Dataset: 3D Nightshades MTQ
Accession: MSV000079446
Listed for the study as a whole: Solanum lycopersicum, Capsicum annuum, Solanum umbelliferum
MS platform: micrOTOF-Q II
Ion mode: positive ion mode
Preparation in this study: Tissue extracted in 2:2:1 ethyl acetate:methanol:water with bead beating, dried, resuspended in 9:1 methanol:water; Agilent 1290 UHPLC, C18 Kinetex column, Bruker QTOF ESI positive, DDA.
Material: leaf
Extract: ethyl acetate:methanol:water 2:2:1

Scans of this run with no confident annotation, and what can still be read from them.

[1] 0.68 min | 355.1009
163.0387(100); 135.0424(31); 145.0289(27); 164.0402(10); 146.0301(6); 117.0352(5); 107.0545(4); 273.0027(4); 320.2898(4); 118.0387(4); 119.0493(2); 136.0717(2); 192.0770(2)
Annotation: [M+H]+ of C16H18O9, probably Chlorogenic Acid, O=C(C=Cc1ccc(O)c(O)c1)OC1CC(O)(C(=O)O)CC(O)C1O. Likely class: Cinnamic acids and derivatives. Confidence 0.86.
Possible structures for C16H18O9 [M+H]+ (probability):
Chlorogenic Acid, O=C(C=Cc1ccc(O)c(O)c1)OC1CC(O)(C(=O)O)CC(O)C1O (0.86)
Cryptochlorogenic acid, O=C(C=Cc1ccc(O)c(O)c1)OC1C(O)CC(O)(C(=O)O)CC1O (0.04)
not listed (0.10)
Assigned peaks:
135.0424 C8H7O2+ (*C=Cc1ccc(O)c(O)c1)
145.0289 C9H5O2+
163.0387 C9H7O3+ caffeoyl acylium

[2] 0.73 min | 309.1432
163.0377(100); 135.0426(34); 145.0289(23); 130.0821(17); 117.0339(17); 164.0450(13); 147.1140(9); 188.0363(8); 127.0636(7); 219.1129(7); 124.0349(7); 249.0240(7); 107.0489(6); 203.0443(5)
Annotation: Tentatively Caffeoyl lysine, NC(CCCCNC(=O)C=Cc1ccc(O)c(O)c1)C(=O)O (C15H20N2O5, [M+H]+). Confidence 0.53.
Possible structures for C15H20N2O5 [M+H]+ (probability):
Caffeoyl lysine, NC(CCCCNC(=O)C=Cc1ccc(O)c(O)c1)C(=O)O (0.53)
NCCCCC(NC(=O)C=Cc1ccc(O)c(O)c1)C(=O)O (in silico) (0.08)
not listed (0.39)
Assigned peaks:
107.0489 C7H7O+
117.0339 C8H5O+
135.0426 C8H7O2+
145.0289 C9H5O2+
147.1140 C6H15N2O2+
163.0377 C9H7O3+
219.1129 C12H15N2O2+ loss of C3H6O3

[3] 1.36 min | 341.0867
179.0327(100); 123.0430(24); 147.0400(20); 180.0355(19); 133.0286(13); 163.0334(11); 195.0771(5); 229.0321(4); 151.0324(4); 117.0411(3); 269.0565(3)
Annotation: Tentatively Esculin, O=c1ccc2cc(OC3OC(CO)C(O)C(O)C3O)c(O)cc2o1 or a related isomer (C15H16O9, [M+H]+). Confidence 0.58.
Possible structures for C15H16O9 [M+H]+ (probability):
Esculin, O=c1ccc2cc(OC3OC(CO)C(O)C(O)C3O)c(O)cc2o1 (0.14)
O=c1ccc2c(O)cc(OC3OC(CO)C(O)C(O)C3O)cc2o1 (0.07)
O=c1ccc2cc(OC3OC(CO)C(O)C(O)C3O)cc(O)c2o1 (0.05)
Daphnin, O=c1ccc2ccc(OC3OC(CO)C(O)C(O)C3O)c(O)c2o1 (0.05)
Cichoriin, O=c1ccc2cc(O)c(OC3OC(CO)C(O)C(O)C3O)cc2o1 (0.04)
not listed (0.65)
Assigned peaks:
123.0430 C7H7O2+
133.0286 C8H5O2+
179.0327 C9H7O4+
229.0321 C9H9O7+

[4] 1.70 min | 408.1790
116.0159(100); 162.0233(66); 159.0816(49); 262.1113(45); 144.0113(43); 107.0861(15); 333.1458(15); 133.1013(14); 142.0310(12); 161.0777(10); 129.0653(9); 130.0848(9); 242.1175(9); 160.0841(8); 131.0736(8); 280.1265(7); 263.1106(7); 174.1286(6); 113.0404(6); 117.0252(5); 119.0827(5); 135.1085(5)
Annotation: Tentatively CCCCCC(O)SCC(NC(=O)CCC(N)C(=O)O)C(=O)NCC(=O)O or a related isomer (C16H29N3O7S, [M+H]+). Likely class: Carboxylic acids and derivatives. Confidence 0.51.
Possible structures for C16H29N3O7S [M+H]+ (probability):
CCCC(CCO)SCC(NC(=O)CCC(N)C(=O)O)C(=O)NCC(=O)O (0.18)
CCCCCC(O)SCC(NC(=O)CCC(N)C(=O)O)C(=O)NCC(=O)O (0.04)
not listed (0.78)
Assigned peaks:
107.0861 C8H11+
113.0404 C6H9S+
116.0159 C4H6NOS+
119.0827 C4H11N2O2+
129.0653 C5H9N2O2+
130.0848 C6H12NO2+
133.1013 C10H13+
142.0310 C6H8NOS+
144.0113 C5H6NO2S+
262.1113 C11H20NO4S+
280.1265 C13H18N3O4+
333.1458 C14H25N2O5S+ loss of C2H5NO2

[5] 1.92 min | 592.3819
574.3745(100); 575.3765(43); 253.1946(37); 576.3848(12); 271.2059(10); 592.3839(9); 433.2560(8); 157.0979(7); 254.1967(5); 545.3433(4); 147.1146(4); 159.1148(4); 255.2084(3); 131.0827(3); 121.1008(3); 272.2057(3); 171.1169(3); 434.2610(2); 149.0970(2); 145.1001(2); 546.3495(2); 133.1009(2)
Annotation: C33H54NO8+; most likely C33H53NO8 as [M+H]+. No structure assigned. Likely class: Steroids and steroid derivatives. Confidence 0.75.
Assigned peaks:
253.1946 C19H25+
271.2059 C19H27O+
433.2560 C25H37O6+
545.3433 C32H49O7+ loss of CH5NO
574.3745 C33H52NO7+ loss of H2O
592.3839 C33H54NO8+ precursor

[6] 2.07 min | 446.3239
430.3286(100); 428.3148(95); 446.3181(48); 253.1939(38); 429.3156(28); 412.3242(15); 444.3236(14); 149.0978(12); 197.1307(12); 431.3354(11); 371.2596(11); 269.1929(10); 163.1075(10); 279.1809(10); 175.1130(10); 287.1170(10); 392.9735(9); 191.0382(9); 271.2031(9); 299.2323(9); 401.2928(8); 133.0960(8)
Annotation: Tentative composition C27H44NO4+. This scan alone may not settle the call.

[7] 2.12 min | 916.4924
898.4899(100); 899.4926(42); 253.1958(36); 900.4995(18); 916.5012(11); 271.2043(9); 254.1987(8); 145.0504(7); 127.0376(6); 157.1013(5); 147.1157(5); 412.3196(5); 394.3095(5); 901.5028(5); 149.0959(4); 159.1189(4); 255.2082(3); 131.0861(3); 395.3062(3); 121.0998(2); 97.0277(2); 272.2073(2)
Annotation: The ion is C45H74NO18+. This scan alone may not settle the call.

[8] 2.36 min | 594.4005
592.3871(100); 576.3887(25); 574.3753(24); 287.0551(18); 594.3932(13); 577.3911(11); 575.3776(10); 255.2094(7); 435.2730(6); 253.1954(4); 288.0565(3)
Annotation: Tentative composition C33H56NO8+. This scan alone may not settle the call.

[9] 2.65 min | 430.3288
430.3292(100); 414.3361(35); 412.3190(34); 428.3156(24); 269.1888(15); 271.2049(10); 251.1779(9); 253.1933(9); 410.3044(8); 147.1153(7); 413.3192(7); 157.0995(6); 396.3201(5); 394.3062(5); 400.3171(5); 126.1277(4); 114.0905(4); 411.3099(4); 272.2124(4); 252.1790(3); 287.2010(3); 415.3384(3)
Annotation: Tentative composition C27H44NO3+. Confidence 0.53.
Assigned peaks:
114.0905 C6H12NO+
126.1277 C8H16N+
147.1153 C11H15+
157.0995 C12H13+
253.1933 C19H25+
269.1888 C19H25O+
271.2049 C19H27O+
287.2010 C19H27O2+
394.3062 C27H40NO+ loss of 2 H2O
400.3171 C26H42NO2+ loss of CH2O
412.3190 C27H42NO2+ loss of H2O
430.3292 C27H44NO3+ precursor

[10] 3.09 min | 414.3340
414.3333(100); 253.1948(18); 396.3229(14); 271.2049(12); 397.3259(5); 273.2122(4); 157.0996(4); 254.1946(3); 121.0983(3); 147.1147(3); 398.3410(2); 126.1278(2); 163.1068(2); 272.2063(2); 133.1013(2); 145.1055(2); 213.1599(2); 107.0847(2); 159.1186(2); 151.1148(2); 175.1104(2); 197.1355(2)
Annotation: [M+H]+ of C27H43NO2, probably Solasodine, CC1CCC2(NC1)OC1CC3C4CC=C5CC(O)CCC5(C)C4CCC3(C)C1C2C. Likely class: Steroids and steroid derivatives. Confidence 0.70.
Possible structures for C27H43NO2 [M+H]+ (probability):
Solasodine, CC1CCC2(NC1)OC1CC3C4CC=C5CC(O)CCC5(C)C4CCC3(C)C1C2C (0.70)
CC1=C(CCC(C)CN)OC2CC3C4CC=C5CC(O)CCC5(C)C4CCC3(C)C12 (0.05)
CC1CCC2(NC1)OC1CC3C4CC=C5CC(O)CCC5(C)C4CCC3C1(C)C2C (0.03)
CC1CCC2(NC1)OC1CC3C4CCC5CCC=C(O)C5(C)C4CCC3(C)C1C2C (0.03)
not listed (0.19)
Assigned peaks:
107.0847 C8H11+
126.1278 C8H16N+
133.1013 C10H13+
147.1147 C11H15+
157.0996 C12H13+
175.1104 C12H15O+
253.1948 C19H25+
271.2049 C19H27O+
396.3229 C27H42NO+ loss of H2O
414.3333 C27H44NO2+ precursor

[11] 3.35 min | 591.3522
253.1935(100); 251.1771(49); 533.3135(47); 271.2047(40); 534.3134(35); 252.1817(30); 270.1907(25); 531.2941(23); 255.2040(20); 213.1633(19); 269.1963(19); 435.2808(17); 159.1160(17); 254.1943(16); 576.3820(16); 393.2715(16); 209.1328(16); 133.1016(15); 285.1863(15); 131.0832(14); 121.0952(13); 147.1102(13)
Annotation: Tentative composition C33H51O9+. Confidence 0.62.
Assigned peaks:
131.0832 C10H11+
133.1016 C10H13+
159.1160 C12H15+
209.1328 C16H17+
213.1633 C16H21+
251.1771 C19H23+
253.1935 C19H25+
271.2047 C19H27O+
285.1863 C19H25O2+
531.2941 C30H43O8+ loss of C3H8O
533.3135 C30H45O8+ loss of C3H6O

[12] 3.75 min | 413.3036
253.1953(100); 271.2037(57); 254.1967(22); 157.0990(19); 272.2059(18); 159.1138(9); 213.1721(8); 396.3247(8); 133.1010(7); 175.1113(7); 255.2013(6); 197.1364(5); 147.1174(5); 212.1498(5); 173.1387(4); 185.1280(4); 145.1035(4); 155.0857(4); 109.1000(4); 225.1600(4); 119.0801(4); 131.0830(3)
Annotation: The ion is C27H41O3+. Likely class: Steroids and steroid derivatives. This scan alone may not settle the call. Confidence 0.97.
Assigned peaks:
133.1010 C10H13+
147.1174 C11H15+
155.0857 C12H11+
157.0990 C12H13+
175.1113 C12H15O+
253.1953 C19H25+
271.2037 C19H27O+

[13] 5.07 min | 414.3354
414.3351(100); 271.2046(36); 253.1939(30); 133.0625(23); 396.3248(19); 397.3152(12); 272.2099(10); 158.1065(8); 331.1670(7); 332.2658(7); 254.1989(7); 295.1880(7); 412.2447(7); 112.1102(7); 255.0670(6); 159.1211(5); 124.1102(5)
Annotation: C27H44NO2+; most likely C27H43NO2 as [M+H]+. No structure assigned. Likely class: Steroids and steroid derivatives. Confidence 0.82.
Possible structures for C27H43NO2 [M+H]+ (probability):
Solasodine, CC1CCC2(NC1)OC1CC3C4CC=C5CC(O)CCC5(C)C4CCC3(C)C1C2C (0.33)
CC1CCC2(NC1)OC1CC3C4C=CC5CC(O)CCC5(C)C4CCC3(C)C1C2C (0.07)
CC1CCNC2(C1)OC1CC3C4CC=C5CC(O)CCC5(C)C4CCC3(C)C1C2C (0.04)
not listed (0.56)
Assigned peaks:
112.1102 C7H14N+
124.1102 C8H14N+
133.0625 C9H9O+
253.1939 C19H25+
271.2046 C19H27O+
396.3248 C27H42NO+ loss of H2O
414.3351 C27H44NO2+ precursor

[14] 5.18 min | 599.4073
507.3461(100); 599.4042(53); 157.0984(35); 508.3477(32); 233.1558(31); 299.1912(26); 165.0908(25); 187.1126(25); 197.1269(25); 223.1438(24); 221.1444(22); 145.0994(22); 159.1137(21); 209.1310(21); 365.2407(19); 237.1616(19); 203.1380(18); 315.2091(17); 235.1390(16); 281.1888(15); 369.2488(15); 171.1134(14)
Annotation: Tentative composition C40H55O4+. This scan alone may not settle the call.

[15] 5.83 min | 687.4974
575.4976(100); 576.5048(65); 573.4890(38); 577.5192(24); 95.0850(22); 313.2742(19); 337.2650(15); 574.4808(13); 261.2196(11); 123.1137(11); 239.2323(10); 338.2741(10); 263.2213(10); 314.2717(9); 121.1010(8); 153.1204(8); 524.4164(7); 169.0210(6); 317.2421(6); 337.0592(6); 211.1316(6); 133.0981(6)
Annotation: C38H72O8P+; most likely C38H71O8P as [M+H]+. No structure assigned. Likely class: Glycerophospholipids. Confidence 0.74.
Possible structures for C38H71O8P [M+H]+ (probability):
CCCCCC=CCC=CCCCCCCCC(=O)OC(COC(=O)CCCCCCCCCCCCCCC)COP(=O)(O)OC (0.14)
CCCCCCCC=CCCCCCCCC(=O)OCC(COP(=O)(O)OC)OC(=O)CCCCCCCC=CCCCCCCC (0.10)
CCCCC=CCCCCCCCCCC(=O)OC(COC(=O)CCCCCCCCCC=CCCCCCC)COP(=O)(O)OC (0.05)
CCCCCCC=CCC=CCCCCCCCCCC(=O)OC(COC(=O)CCCCCCCCCCCC)COP(=O)(O)OC (0.05)
CCCCCC=CCC=CCCCCCCCCCCCC(=O)OC(COC(=O)CCCCCCCCCCC)COP(=O)(O)OC (0.05)
not listed (0.61)
Assigned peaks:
95.0850 C7H11+
121.1010 C9H13+
211.1316 C12H19O3+
261.2196 C18H29O+
263.2213 C14H31O4+
313.2742 C19H37O3+
573.4890 C37H65O4+
577.5192 C37H69O4+

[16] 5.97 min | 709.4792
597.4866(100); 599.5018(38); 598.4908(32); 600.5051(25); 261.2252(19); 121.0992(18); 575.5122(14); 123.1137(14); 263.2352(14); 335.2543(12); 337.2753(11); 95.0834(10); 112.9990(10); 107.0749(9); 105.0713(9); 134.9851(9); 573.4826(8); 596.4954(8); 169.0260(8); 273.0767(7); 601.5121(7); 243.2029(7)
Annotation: The ion is C38H71NaO8P+. Another ion of the same compound would help confirm this.

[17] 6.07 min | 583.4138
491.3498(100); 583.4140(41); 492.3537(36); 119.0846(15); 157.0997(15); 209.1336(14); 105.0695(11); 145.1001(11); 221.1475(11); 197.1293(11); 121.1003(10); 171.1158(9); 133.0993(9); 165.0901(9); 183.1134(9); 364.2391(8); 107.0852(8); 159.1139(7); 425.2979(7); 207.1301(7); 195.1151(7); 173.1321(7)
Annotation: Tentative composition C40H55O3+. Confidence 0.60.
Possible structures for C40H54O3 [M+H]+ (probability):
Cyclodiadinoxanthin, CC(C#CC1=C(C)CC(O)CC1(C)C)=CC=CC(C)=CC=CC=C(C)C=CC=C(C)C=CC12OC(CC1(C)C)CC2(C)O (0.09)
Adonixanthin, CC(C=CC=C(C)C=CC1=C(C)CC(O)CC1(C)C)=CC=CC=C(C)C=CC=C(C)C=CC1=C(C)C(=O)C(O)CC1(C)C (0.08)
CC(C#CC1=C(C)CC(O)CC1(C)C)=CC=CC(C)=CC=CC=C(C)C=CC=C(C)C=CC(=O)C1(C)CC(O)CC1(C)C (in silico) (0.05)
not listed (0.78)
Assigned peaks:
105.0695 C8H9+
107.0852 C8H11+
119.0846 C9H11+
121.1003 C9H13+
133.0993 C10H13+
145.1001 C11H13+
157.0997 C12H13+
165.0901 C10H13O2+
171.1158 C13H15+
173.1321 C13H17+
195.1151 C15H15+
209.1336 C16H17+
491.3498 C33H47O3+ loss of C7H8
583.4140 C40H55O3+ precursor

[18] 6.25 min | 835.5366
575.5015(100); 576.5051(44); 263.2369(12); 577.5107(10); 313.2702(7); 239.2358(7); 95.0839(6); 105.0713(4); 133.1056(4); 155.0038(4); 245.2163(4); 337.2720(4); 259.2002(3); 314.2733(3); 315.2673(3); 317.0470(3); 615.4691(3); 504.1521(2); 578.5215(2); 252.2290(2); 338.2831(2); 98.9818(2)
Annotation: A weak lead: PI 34:2, C43H79O13P, [M+H]+. Confidence 0.62.
Assigned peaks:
95.0839 C7H11+
239.2358 C16H31O+
263.2369 C18H31O+
313.2702 C19H37O3+
575.5015 C37H67O4+

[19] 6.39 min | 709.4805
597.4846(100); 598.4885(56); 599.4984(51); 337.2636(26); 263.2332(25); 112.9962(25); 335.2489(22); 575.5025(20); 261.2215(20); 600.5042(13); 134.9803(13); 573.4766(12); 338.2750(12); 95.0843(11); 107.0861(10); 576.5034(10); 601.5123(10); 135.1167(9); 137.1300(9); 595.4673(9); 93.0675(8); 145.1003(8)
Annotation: Tentatively CCC=CCC=CCC=CCCCCCCCC(=O)OC(COC(=O)CCCCCCCC=CCC=CCCCCC)COP(=O)(O)OC or a related isomer (C40H69O8P, [M+H]+). Confidence 0.58.
Possible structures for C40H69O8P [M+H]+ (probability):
CCC=CCC=CCC=CCCCCCCCC(=O)OC(COC(=O)CCCCCCCC=CCC=CCCCCC)COP(=O)(O)OC (0.14)
CCC=CCC=CCC=CCCCCCCCCCC(=O)OC(COC(=O)CCCCCCCC=CCC=CCCC)COP(=O)(O)OC (0.09)
CCC=CCC=CCC=CCCCCCC(=O)OC(COC(=O)CCCCCCCCCC=CCC=CCCCCC)COP(=O)(O)OC (0.07)
CCC=CCC=CCC=CCC=CCCCCCCCCC(=O)OC(COC(=O)CCCCCCCC=CCCCC)COP(=O)(O)OC (0.07)
CCC=CCC=CCC=CCC=CCCCCC(=O)OC(COC(=O)CCCCCCCC=CCCCCCCCC)COP(=O)(O)OC (0.06)
not listed (0.57)
Assigned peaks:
95.0843 C7H11+
107.0861 C8H11+
135.1167 C10H15+
145.1003 C11H13+
261.2215 C18H29O+
263.2332 C18H31O+
575.5025 C37H67O4+
597.4846 C39H65O4+

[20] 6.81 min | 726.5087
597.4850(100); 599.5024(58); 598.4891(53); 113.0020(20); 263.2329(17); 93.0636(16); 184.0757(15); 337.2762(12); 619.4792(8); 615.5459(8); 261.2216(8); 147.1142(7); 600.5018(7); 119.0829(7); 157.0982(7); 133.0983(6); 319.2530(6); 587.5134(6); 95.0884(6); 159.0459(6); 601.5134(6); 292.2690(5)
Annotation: Tentative composition C40H73NO8P+. Another ion of the same compound would help confirm this. Confidence 0.84.
Assigned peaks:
184.0757 C12H10NO+
261.2216 C18H29O+
263.2329 C18H31O+
598.4891 C35H69NO4P+
599.5024 C39H67O4+
619.4792 C38H68O4P+

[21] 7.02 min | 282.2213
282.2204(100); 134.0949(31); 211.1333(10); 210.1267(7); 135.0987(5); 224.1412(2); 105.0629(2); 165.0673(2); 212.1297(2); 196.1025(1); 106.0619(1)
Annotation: Tentatively N-phenyl-4-(2,4,4-trimethylpentan-2-yl)aniline, CC(C)(C)CC(C)(C)c1ccc(Nc2ccccc2)cc1 (C20H27N, [M+H]+). Likely class: Benzene and substituted derivatives. Confidence 0.57.
Possible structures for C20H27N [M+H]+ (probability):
N-phenyl-4-(2,4,4-trimethylpentan-2-yl)aniline, CC(C)(C)CC(C)(C)c1ccc(Nc2ccccc2)cc1 (0.57)
DBDPA, CC(C)(C)c1ccc(Nc2ccc(C(C)(C)C)cc2)cc1 (0.10)
4-(2-methylheptan-2-yl)-N-phenylaniline, CCCCCC(C)(C)c1ccc(Nc2ccccc2)cc1 (0.06)
not listed (0.27)
Assigned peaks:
134.0949 C9H12N+
210.1267 C15H16N+ loss of C5H12
224.1412 C16H18N+ loss of C4H10
282.2204 C20H28N+ precursor

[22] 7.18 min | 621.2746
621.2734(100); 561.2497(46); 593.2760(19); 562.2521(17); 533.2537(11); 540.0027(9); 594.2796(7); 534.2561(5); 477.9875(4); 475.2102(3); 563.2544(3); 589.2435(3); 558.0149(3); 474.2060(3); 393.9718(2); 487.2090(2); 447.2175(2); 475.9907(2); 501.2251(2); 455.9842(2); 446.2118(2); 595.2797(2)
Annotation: Tentative composition C36H37N4O6+. Likely class: Tetrapyrroles and derivatives. Confidence 0.69.
Assigned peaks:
533.2537 C33H33N4O3+ loss of C3H4O3
561.2497 C34H33N4O4+ loss of C2H4O2
589.2435 C35H33N4O5+ loss of CH4O
593.2760 C35H37N4O5+ loss of CO
621.2734 C36H37N4O6+ precursor
